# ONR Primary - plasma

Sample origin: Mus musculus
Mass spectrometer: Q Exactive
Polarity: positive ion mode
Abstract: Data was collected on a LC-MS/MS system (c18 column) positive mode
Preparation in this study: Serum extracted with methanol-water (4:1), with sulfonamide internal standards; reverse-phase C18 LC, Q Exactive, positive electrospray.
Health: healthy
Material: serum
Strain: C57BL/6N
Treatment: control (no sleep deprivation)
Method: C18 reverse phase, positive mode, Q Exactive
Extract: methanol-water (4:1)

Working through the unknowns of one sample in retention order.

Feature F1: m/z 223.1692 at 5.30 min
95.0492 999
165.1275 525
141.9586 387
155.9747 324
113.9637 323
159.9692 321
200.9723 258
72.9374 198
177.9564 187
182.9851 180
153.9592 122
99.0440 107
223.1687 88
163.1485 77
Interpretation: Likely formula C14H22O2 ([M+H]+, ion C14H23O2+). Much of the strong signal is not assigned to this ion.

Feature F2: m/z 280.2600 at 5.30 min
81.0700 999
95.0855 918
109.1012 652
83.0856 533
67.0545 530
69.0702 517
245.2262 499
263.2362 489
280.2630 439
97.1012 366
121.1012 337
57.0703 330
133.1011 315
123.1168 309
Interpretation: By mass alone: 69.0702 C5H9+, 67.0545 C5H7+, 57.0703 C4H9+.

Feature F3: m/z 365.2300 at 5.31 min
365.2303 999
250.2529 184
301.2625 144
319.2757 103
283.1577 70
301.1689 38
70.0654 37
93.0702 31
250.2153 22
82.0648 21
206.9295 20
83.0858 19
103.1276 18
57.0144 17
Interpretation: By mass alone: 93.0702 C7H9+, 83.0858 C6H11+, 82.0648 C5H8N+, 70.0654 C4H8N+.

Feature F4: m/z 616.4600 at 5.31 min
59.0496 999 C3H7O+
117.0912 364 C6H13O2+
175.1332 155 C9H19O3+
89.0597 145 C4H9O2+
133.0855 51 C6H13O3+
57.0338 45 C3H5O+
447.3482 28
87.0442 26
104.1070 24
97.9283 22
84.9463 21
Interpretation: Likely PPG (10), CC(O)COC(C)COC(C)COC(C)COC(C)COC(C)COC(C)COC(C)COC(C)COC(C)CO (C30H62O11, [M+NH4]+).
Chance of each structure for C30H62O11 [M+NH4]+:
  PPG (10), CC(O)COC(C)COC(C)COC(C)COC(C)COC(C)COC(C)COC(C)COC(C)COC(C)CO: 80%
  CC(O)COC(C)COC(C)COC(C)COC(C)COCC(C)OCC(C)OCC(C)OCC(C)OCC(C)O: 6%
  none of these: 14%

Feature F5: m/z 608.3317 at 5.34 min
104.1070 999 C5H14NO+
549.2584 212 C27H43NaO8P+ (loss of C3H9N)
86.0965 167 C5H12N+
146.9815 115 C2H5NaO4P+
425.2655 60
89.0597 32
59.0496 30
550.2629 24
133.0852 20
Interpretation: Tentatively the lipid PC 22:4 (C30H52NO8P, [M+Na]+).

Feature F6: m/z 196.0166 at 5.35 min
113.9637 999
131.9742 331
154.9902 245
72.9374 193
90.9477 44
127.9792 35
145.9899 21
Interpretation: Likely inorganic or metal-containing ion.

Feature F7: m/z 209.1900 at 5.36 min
209.1900 999 C14H25O+ (precursor)
84.9598 419
135.1168 279 C10H15+ (loss of C4H10O)
153.1275 278 C10H17O+ (loss of C4H8)
125.0961 247 C8H13O+ (loss of C6H12)
163.0278 246
95.0856 226 C7H11+
85.1013 212 C6H13+
83.0857 178 C6H11+
107.0855 153 C8H11+
57.0704 135 C4H9+
109.1012 135 C8H13+
117.9595 130
121.1013 107 C9H13+ (loss of C5H12O)
Interpretation: Composition C14H25O+; not identified further.
Chance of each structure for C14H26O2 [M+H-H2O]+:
  2,4,7,9-Tetramethyl-5-decyne-4,7-diol, CC(C)CC(C)(O)C#CC(C)(O)CC(C)C: 30%
  none of these: 70%

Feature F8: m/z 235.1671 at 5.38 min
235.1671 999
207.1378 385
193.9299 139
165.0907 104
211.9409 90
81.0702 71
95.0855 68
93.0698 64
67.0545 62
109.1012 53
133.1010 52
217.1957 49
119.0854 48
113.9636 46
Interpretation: By mass alone: 109.1012 C8H13+, 95.0855 C7H11+, 81.0702 C6H9+, 67.0545 C5H7+.

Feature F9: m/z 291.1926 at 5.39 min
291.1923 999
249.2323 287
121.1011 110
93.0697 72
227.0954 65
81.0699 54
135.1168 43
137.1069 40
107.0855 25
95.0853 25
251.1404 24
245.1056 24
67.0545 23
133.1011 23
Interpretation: Tentative composition C16H28NaO3+.

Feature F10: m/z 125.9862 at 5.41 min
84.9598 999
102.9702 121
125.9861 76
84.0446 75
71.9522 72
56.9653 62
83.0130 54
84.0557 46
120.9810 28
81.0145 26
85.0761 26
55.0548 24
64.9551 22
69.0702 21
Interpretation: Reads as calcium adduct ion (CaC3H4NO2+).

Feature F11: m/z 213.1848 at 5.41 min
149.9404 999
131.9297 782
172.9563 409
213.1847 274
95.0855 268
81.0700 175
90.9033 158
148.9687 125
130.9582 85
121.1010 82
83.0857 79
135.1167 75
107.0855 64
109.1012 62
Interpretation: Likely formula C13H24O2 ([M+H]+, ion C13H25O2+). Much of the strong signal is not assigned to this ion.

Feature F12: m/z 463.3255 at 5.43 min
129.0544 999 C6H9O3+
69.0338 983 C4H5O+
97.1013 846 C7H13+
95.0857 763 C7H11+
81.0702 757 C6H9+
69.0703 442 C5H9+
83.0859 399 C6H11+
67.0545 391 C5H7+
245.2271 373 C18H29+
57.0703 368 C4H9+
81.0337 346 C5H5O+
109.1015 322 C8H13+
111.0443 269 C6H7O2+
135.1163 268 C10H15+
Interpretation: Likely formula C24H46O8 ([M+H]+, ion C24H47O8+). Class: Fatty Acyls.
Chance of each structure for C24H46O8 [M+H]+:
  CCCCCCCCC1OC1CCCCCCCC(=O)OCC(O)C(O)C(O)C(O)CO: 9%
  CCCCCCCCC(O)C(O)CCCCCCCC(=O)OCC(O)C1OCC(O)C1O (in silico): 7%
  none of these: 84%

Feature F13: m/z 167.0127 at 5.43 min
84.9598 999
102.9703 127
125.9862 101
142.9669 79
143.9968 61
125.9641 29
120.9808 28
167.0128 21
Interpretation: Likely inorganic or metal-containing ion.

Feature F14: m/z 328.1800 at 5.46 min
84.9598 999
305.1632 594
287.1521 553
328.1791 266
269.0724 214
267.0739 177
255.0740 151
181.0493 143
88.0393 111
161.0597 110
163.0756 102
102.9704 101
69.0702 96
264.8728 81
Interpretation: By mass alone: 88.0393 C3H6NO2+, 69.0702 C5H9+.

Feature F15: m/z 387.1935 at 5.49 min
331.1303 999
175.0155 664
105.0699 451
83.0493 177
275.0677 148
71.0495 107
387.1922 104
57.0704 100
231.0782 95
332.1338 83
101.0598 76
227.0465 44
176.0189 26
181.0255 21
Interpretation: Precursor loses C4H8 to 331.1303. By mass alone: 105.0699 C8H9+, 101.0598 C5H9O2+, 83.0493 C5H7O+, 71.0495 C4H7O+, 57.0704 C4H9+. Candidate ion formulas, none certain: C19H32O6P+ (92% of fragment height).
